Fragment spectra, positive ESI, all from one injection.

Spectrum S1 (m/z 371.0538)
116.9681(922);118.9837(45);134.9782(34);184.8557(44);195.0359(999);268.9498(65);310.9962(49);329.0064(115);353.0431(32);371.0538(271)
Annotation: Likely metal adduct ion. Observed at 4.8 min.

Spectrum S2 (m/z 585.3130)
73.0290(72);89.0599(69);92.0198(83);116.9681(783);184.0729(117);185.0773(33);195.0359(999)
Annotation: Fragments with one fitting formula: 89.0599 C4H9O2+, 73.0290 C3H5O2+. No confident formula. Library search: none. Observed at 4.7 min.

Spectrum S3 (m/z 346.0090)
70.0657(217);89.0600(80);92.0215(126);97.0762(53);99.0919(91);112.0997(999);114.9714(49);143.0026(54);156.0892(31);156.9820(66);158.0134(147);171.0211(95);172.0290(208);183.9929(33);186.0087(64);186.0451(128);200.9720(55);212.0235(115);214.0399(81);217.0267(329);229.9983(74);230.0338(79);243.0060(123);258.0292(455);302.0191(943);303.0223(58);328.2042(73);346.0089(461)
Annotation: Mass differences fit CO2 to 302.0191. Fragments with one fitting formula: 99.0919 C5H11N2+, 97.0762 C5H9N2+, 89.0600 C4H9O2+, 70.0657 C4H8N+. Often a marker: 70.0657 (proline immonium); isomers are possible. No confident formula. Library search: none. Observed at 4.8 min.

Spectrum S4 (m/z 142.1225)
58.0659(373) "C3H8N+ (loss of C5H8O)";60.0452(59) "C2H6NO+ (loss of C6H10)";71.0610(82);72.0451(69) "C3H6NO+ (loss of C5H10)";83.0860(75) "C6H11+ (loss of C2H5NO)";84.0813(999) "C5H10N+ (loss of C3H6O)";92.0227(65);96.0813(36);98.9846(32);100.1124(73) "C6H14N+ (loss of C2H2O)";142.1224(594) "precursor"
Annotation: C8H16NO+; most likely C8H15NO as [M+H]+. No structure assigned. Observed at 4.7 min.

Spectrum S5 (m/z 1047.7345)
86.0969(127) "C5H12N+";124.9998(71) "C2H6O4P+";184.0730(999) "C5H15NO4P+";524.3702(126);1047.7329(217) "precursor"
Annotation: Best ion formula, uncertain: C52H109N2O14P2+. Observed at 4.8 min.

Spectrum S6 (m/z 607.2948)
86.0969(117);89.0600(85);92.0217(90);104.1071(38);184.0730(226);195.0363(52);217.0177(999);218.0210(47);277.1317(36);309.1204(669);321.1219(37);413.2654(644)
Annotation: Fragments with one fitting formula: 89.0600 C4H9O2+, 86.0969 C5H12N+. No confident formula. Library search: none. Observed at 4.8 min.

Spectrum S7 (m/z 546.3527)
57.0343(38);57.0707(131) "C4H9+";67.0548(30);69.0705(38);71.0736(43);71.0862(152) "C5H11+";81.0704(67) "C6H9+";83.0860(45) "C6H11+";85.1017(89) "C6H13+";86.0969(416) "C5H12N+";95.0858(82) "C7H11+";97.1016(42) "C7H13+";104.1072(196) "C5H14NO+";109.1014(43) "C8H13+";146.9815(999) "C2H5NaO4P+";341.3046(428);342.3063(45);487.2789(485);488.2820(49);546.3523(993) "precursor"
Annotation: C26H54NNaO7P+; most likely C26H54NO7P as [M+Na]+. No structure assigned. Likely class: Glycerophospholipids. Observed at 4.8 min.

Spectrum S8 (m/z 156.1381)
58.0659(999) "C3H8N+ (loss of C6H10O)";70.0657(42) "C4H8N+ (loss of C5H10O)";72.0816(31);73.0765(75);74.0607(48) "C3H8NO+ (loss of C6H10)";81.0701(32);92.0224(118);96.0809(46) "C6H10N+ (loss of C3H8O)";97.0764(118);98.0967(964) "C6H12N+ (loss of C3H6O)";99.1000(32);110.0713(277);114.9525(225);156.1380(750) "precursor"
Annotation: Tentatively Triacetonamine, CC1(C)CC(=O)CC(C)(C)N1 (C9H17NO, [M+H]+). Observed at 4.8 min.
Chance of each structure for C9H17NO [M+H]+: Triacetonamine, CC1(C)CC(=O)CC(C)(C)N1: 0.65; other: 0.35

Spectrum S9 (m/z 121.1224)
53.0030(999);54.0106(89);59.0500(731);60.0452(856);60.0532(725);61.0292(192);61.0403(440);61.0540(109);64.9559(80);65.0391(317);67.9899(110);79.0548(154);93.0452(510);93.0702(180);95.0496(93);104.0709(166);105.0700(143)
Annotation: No confident formula. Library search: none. Observed at 4.7 min.

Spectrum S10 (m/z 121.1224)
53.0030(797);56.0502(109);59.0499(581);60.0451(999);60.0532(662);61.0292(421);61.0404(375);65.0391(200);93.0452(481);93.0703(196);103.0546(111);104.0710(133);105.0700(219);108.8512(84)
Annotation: No confident formula. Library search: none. Observed at 4.8 min.

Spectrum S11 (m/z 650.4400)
60.0814(40);86.0969(163) "C5H12N+";124.9999(87) "C2H6O4P+";184.0730(999) "C5H15NO4P+";650.4385(192) "precursor"
Annotation: Probably PC 25:1;O, C33H65NO9P, as [M]+. Observed at 4.7 min.

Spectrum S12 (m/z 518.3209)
57.0707(37);67.0548(99) "C5H7+";69.0704(57) "C5H9+";71.0861(36);81.0705(190) "C6H9+";86.0970(340) "C5H12N+";92.0206(135);95.0859(167) "C7H11+";104.1073(999) "C5H14NO+";107.0862(36);109.1015(48) "C8H13+";123.1161(34);146.9812(209) "C2H5NaO4P+";307.2631(624) "C20H35O2+";313.2714(103);347.9311(33);459.2396(440);501.3753(35)
Annotation: A weak lead: LPC 16:0, C24H50NO7P, [M+Na]+. Observed at 4.7 min.

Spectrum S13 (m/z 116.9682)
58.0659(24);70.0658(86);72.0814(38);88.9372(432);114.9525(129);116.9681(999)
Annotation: Likely inorganic or metal-containing ion. Observed at 4.8 min.

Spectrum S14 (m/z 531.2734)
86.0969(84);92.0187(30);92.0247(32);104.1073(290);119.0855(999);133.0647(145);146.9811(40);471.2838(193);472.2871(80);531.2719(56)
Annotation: Fragments with one fitting formula: 133.0647 C9H9O+, 119.0855 C9H11+, 104.1073 C5H14NO+, 86.0969 C5H12N+. Often a marker: 104.1073 (choline); isomers are possible. No confident formula. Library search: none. Observed at 4.7 min.

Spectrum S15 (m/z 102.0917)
53.0030(308);54.0107(32);58.0659(212) "C3H8N+ (loss of C2H4O)";59.0499(999) "C3H7O+ (loss of C2H5N)";60.0451(211) "C2H6NO+ (loss of C3H6)";60.0533(74);60.0814(45) "C3H10N+ (loss of C2H2O)";61.0291(460);67.9899(49);72.0814(83) "C4H10N+ (loss of CH2O)";74.0970(500) "C4H12N+ (loss of CO)";84.0812(52) "C5H10N+ (loss of H2O)";84.0893(54);102.0918(137) "precursor"
Annotation: Best ion formula, uncertain: C5H12NO+. May be an in-source fragment. Observed at 4.8 min.

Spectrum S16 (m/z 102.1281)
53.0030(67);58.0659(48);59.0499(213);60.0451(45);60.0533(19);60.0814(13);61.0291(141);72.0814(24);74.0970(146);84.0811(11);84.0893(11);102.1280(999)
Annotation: Best ion formula, uncertain: C6H16N+. Observed at 4.7 min.

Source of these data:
Acquired on: Q-Exactive MS
Study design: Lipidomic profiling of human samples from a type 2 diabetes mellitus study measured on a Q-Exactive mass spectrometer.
Run details: run type: pooled QC
Title: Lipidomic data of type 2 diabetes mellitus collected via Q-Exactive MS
